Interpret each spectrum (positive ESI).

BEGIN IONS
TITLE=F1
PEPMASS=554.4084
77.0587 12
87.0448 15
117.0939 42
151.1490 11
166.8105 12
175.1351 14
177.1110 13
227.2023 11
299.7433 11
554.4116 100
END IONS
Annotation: Ion formula probably C31H56NO7+. A better scan would help confirm this. Elutes at 8.8 min.

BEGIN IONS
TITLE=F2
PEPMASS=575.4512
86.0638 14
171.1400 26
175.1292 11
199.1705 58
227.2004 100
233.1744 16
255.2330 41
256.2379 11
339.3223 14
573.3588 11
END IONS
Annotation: Ion formula probably C32H63O8+. Elutes at 8.7 min.

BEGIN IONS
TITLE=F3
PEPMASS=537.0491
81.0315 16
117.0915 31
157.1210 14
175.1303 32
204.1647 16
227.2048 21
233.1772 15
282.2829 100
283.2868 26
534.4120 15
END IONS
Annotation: Small ions: 117.0915 C6H13O2+. Elutes at 8.7 min.

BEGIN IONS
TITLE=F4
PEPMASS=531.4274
87.0459 13
108.0848 12
117.0908 38 C6H13O2+
126.8593 9
171.1378 13 C10H19O2+
175.1347 35
199.1691 39 C12H23O2+
227.1992 100 C14H27O2+
255.2378 20
256.2356 10
END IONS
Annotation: Composition C30H59O7+; not identified further. A better scan would help confirm this. Elutes at 8.8 min.

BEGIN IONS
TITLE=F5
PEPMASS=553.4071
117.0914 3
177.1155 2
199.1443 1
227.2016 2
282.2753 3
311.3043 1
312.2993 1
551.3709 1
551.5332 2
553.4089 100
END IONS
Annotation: Ion formula probably C30H58NaO7+. A better scan would help confirm this. Elutes at 8.8 min.

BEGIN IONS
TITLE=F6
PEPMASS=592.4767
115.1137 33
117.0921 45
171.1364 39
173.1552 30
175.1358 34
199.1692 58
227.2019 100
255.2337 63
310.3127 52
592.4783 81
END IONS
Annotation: Ion formula probably C32H66NO8+. A better scan would help confirm this. Elutes at 8.7 min.

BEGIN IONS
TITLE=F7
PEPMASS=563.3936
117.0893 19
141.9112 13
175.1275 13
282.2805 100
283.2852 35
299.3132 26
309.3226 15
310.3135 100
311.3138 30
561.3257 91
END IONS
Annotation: Ion formula probably C33H55O7+. A better scan would help confirm this. Some main peaks are unassigned, so the spectrum may be mixed. Elutes at 8.8 min.

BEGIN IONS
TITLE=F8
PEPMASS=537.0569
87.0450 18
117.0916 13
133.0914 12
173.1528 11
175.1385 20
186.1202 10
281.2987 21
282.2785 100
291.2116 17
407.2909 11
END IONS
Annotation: Small ions: 117.0916 C6H13O2+. Elutes at 8.8 min.

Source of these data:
Source: Homo sapiens
Instrument: maXis impact HD
Extract: 90% ethanol-water
Method: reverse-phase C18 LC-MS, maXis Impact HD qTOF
Material: stool (fecal swab)
Dataset: American Gut Phase 1 - Metabolomics
MassIVE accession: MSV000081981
